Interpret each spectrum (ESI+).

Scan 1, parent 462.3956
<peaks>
444.385  999 "C29H50NO2+ (H2O lost)"
462.395  616 "C29H52NO3+ (precursor)"
59.061  547
416.389  424 "C28H50NO+ (CH2O2 lost)"
154.087  406 "C8H12NO2+"
88.113  205 "C5H14N+"
445.387  196
180.102  160 "C10H14NO2+"
182.082  135 "C9H12NO3+"
139.076  132 "C8H11O2+"
417.391  107
83.086  94 "C6H11+"
69.071  93 "C5H9+"
150.092  80 "C9H12NO+"
138.092  71 "C8H12NO+"
57.071  62 "C4H9+"
97.102  62 "C7H13+"
192.103  55 "C11H14NO2+"
164.071  49 "C9H10NO2+"
</peaks>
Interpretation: Ion formula C29H52NO3+; adduct and structure open. A better scan would help confirm this. Elutes at 440 s.

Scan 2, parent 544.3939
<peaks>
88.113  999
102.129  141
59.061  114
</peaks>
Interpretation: Low-mass fragments fit 102.129 C6H16N+, 88.113 C5H14N+, 59.061 C2H7N2+. Elutes at 426 s.

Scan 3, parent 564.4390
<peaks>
104.108  999 "C5H14NO+"
564.440  360 "C30H63NO6P+ (precursor)"
59.061  311
184.074  249 "C5H15NO4P+"
91.931  189
86.097  149 "C5H12N+"
88.113  120 "C5H14N+"
125.001  59 "C2H6O4P+"
89.060  57
60.081  44 "C3H10N+"
</peaks>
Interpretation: C30H63NO6P+; most likely C30H62NO6P as [M+H]+. No structure assigned. Class: Glycerophospholipids. Elutes at 433 s.

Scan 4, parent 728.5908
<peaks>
89.060  999
133.086  459
728.587  392 "C38H82NO11+ (precursor)"
71.086  328 "C5H11+"
59.061  263
85.102  224 "C6H13+"
711.562  209 "C38H79O11+ (NH3 lost)"
91.933  181
57.071  171 "C4H9+"
177.113  151
91.927  69
712.555  58
341.340  52
117.092  50 "C6H13O2+"
521.974  49
386.056  48
73.066  47 "C4H9O+"
69.071  42 "C5H9+"
</peaks>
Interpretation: [M+NH4]+ of C38H78O11; a weak lead is CCCCCCCCCCCCCCCCCCOCCOCCOCCOCCOCCOCCOCCOCCOCCOCCO or something close to it. Class: Organooxygen compounds. Elutes at 437 s.
Possible structures for C38H78O11 [M+NH4]+ (probability): CCCCCCCCCCCCCCCCCCOCCOCCOCCOCCOCCOCCOCCOCCOCCOCCO 0.55 | not listed 0.45

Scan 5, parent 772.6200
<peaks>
89.061  999 "C4H9O2+"
59.061  412
133.086  378 "C6H13O3+"
57.071  262 "C4H9+"
772.612  250 "C40H86NO12+ (precursor)"
71.086  147 "C5H11+"
184.074  142 "C9H12O4+•"
85.102  95 "C6H13+"
177.113  88 "C8H17O4+"
91.928  85
73.066  82 "C4H9O+"
91.933  81
755.597  81 "C40H83O12+ (NH3 lost)"
602.492  72
79.974  61
</peaks>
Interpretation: [M+NH4]+ of C40H82O12; a weak lead is CCCCCCCCCCCCCCCCCCOCCOCCOCCOCCOCCOCCOCCOCCOCCOCCOCCO or something close to it. Class: Organooxygen compounds. Elutes at 428 s.
Possible structures for C40H82O12 [M+NH4]+ (probability): CCCCCCCCCCCCCCCCCCOCCOCCOCCOCCOCCOCCOCCOCCOCCOCCOCCO 0.63 | not listed 0.37

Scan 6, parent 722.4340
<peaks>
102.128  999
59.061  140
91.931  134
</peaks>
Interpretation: Low-mass fragments fit 102.128 C6H16N+, 59.061 C2H7N2+. Elutes at 430 s.

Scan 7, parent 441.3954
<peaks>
59.061  999
71.086  393 "C5H11+"
129.055  322 "C6H9O3+"
111.045  319 "C6H7O2+"
101.060  285 "C5H9O2+"
57.071  265 "C4H9+"
147.065  215 "C6H11O4+"
85.102  198 "C6H13+"
88.113  133
91.929  55
311.258  52 "C19H35O3+"
102.128  47
55.055  43 "C4H7+"
</peaks>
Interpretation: C27H53O4+; most likely C27H52O4 as [M+H]+. No structure assigned. Class: Fatty Acyls. Elutes at 424 s.
Possible structures for C27H52O4 [M+H]+ (probability): CCCCCCCCCCCCCOC(=O)CCCCC(=O)OCCCCCCCC (in silico) 0.14 | not listed 0.86

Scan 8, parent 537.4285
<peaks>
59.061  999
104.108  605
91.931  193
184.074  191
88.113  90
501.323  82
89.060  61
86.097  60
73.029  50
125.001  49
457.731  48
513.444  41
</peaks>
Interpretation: Low-mass fragments fit 104.108 C5H14NO+, 89.060 C4H9O2+, 88.113 C5H14N+, 86.097 C5H12N+, 59.061 C2H7N2+. Possible markers: 104.108 (choline). Candidate ion formulas, none certain: C31H57N2O5+ (59% of fragment height). Elutes at 426 s.

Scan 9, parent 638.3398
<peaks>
621.312  999 "C33H51O7P2+ (NH3 lost)"
622.315  228
223.052  222
59.061  199
147.117  188 "C11H15+"
377.092  187 "C15H23O7P2+"
321.030  185 "C11H15O7P2+"
57.071  138 "C4H9+"
91.929  129
88.113  45
241.061  40
</peaks>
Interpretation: C33H54NO7P2+; most likely C33H50O7P2 as [M+NH4]+. No structure assigned. A better scan would help confirm this. Elutes at 433 s.
Possible structures for C33H50O7P2 [M+NH4]+ (probability): CC(C)(C)c1ccc(OP2OCC3(CO2)COP(=O)(Oc2ccc(C(C)(C)C)cc2C(C)(C)C)OC3)c(C(C)(C)C)c1 0.36 | CC(C)(C)c1ccc(OP2(=O)OCC3(CO2)COP(=O)(c2ccc(C(C)(C)C)cc2C(C)(C)C)OC3)c(C(C)(C)C)c1 (in silico) 0.03 | not listed 0.61

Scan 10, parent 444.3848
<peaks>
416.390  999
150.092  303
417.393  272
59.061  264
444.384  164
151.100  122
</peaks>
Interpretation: Losses from the precursor: CO to 416.390. Candidate ion formulas, none certain: C29H50NO2+ (65% of fragment height). If right, neutral C29H49NO2, [M+H]+. Under C29H50NO2+: main product ions: 416.390 C28H50NO+, 150.092 C9H12NO+. Elutes at 443 s.

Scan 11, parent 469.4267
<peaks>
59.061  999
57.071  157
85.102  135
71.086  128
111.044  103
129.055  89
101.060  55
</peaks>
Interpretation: Low-mass fragments fit 85.102 C6H13+, 71.086 C5H11+, 59.061 C2H7N2+, 57.071 C4H9+. Elutes at 437 s.

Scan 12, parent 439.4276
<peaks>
74.061  999 "C3H8NO+"
439.427  753 "C27H55N2O2+ (precursor)"
102.128  487 "C6H16N+"
84.082  175 "C5H10N+"
59.061  120 "C2H7N2+"
284.296  101 "C18H38NO+"
58.066  86 "C3H8N+"
123.117  84 "C9H15+"
138.128  72 "C9H16N+"
156.139  66 "C9H18NO+"
91.934  61
87.045  52 "C4H7O2+"
103.132  48
91.928  41
</peaks>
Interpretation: [M+H]+ of C27H54N2O2; a weak lead is CCCCCCCCCCCCCCCCCC(=O)NC1CC(C)(C)N(O)C(C)(C)C1 or something close to it. Elutes at 429 s.
Possible structures for C27H54N2O2 [M+H]+ (probability): CCCCCCCCCCCCCCCCCC(=O)NC1CC(C)(C)N(O)C(C)(C)C1 0.57 | not listed 0.43

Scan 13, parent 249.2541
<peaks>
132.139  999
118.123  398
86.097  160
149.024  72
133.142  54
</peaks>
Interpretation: Low-mass fragments fit 132.139 C7H18NO+, 118.123 C6H16NO+. Elutes at 436 s.

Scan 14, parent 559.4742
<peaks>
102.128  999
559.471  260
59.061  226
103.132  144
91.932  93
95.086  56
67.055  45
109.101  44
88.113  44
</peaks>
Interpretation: Tentative composition C36H63O4+. This ion alone may not settle the call. Some main peaks are unassigned, so the spectrum may be mixed. Elutes at 427 s.

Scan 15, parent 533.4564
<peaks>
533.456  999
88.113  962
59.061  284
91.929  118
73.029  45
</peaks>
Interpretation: Ion formula C32H62NaO4+; adduct and structure open. This ion alone may not settle the call. Some main peaks are unassigned, so the spectrum may be mixed. Elutes at 431 s.

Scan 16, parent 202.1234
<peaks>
202.123  999 "C13H16NO+ (precursor)"
174.092  404 "C11H12NO+ (C2H4 lost)"
175.095  33
</peaks>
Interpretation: [M+H]+ of C13H15NO; best candidate, uncertain: 6-ethoxy-2,4-dimethylquinoline, CCOc1ccc2nc(C)cc(C)c2c1. Class: Quinolines and derivatives. Elutes at 432 s.
Possible structures for C13H15NO [M+H]+ (probability): 6-ethoxy-2,4-dimethylquinoline, CCOc1ccc2nc(C)cc(C)c2c1 0.67 | not listed 0.33

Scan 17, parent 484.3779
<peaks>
484.379  999 "C29H51NNaO3+ (precursor)"
71.086  324 "C5H11+"
59.061  322
57.071  307 "C4H9+"
129.055  250 "C6H9O3+"
85.102  238 "C6H13+"
101.060  209 "C5H9O2+"
111.045  160 "C6H7O2+"
91.930  132
147.066  129
102.128  115 "C6H16N+"
88.113  65 "C5H14N+"
297.243  57
130.059  39
64.973  35
473.568  31
112.927  30
314.860  30
78.029  30
165.986  29
</peaks>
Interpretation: Tentative composition C29H51NNaO3+. This ion alone may not settle the call. Elutes at 435 s.

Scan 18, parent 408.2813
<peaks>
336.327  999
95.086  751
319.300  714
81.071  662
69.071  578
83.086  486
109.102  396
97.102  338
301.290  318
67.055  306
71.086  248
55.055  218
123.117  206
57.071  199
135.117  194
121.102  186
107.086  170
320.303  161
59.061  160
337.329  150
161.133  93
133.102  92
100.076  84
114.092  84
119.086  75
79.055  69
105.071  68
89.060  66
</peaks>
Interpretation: Low-mass fragments fit 161.133 C12H17+, 135.117 C10H15+, 133.102 C10H13+, 123.117 C9H15+, 121.102 C9H13+, 109.102 C8H13+, 107.086 C8H11+, 105.071 C8H9+, 97.102 C7H13+, 95.086 C7H11+, 89.060 C4H9O2+, 83.086 C6H11+, 81.071 C6H9+, 79.055 C6H7+, 71.086 C5H11+, 69.071 C5H9+, 67.055 C5H7+, 59.061 C2H7N2+, 57.071 C4H9+, 55.055 C4H7+. Elutes at 430 s.

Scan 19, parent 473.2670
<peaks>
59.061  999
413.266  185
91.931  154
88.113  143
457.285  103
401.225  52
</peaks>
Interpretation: Low-mass fragments fit 88.113 C5H14N+, 59.061 C2H7N2+. Elutes at 428 s.

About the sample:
Species: Homo sapiens
Mass spectrometer: Q-Exactive
Preparation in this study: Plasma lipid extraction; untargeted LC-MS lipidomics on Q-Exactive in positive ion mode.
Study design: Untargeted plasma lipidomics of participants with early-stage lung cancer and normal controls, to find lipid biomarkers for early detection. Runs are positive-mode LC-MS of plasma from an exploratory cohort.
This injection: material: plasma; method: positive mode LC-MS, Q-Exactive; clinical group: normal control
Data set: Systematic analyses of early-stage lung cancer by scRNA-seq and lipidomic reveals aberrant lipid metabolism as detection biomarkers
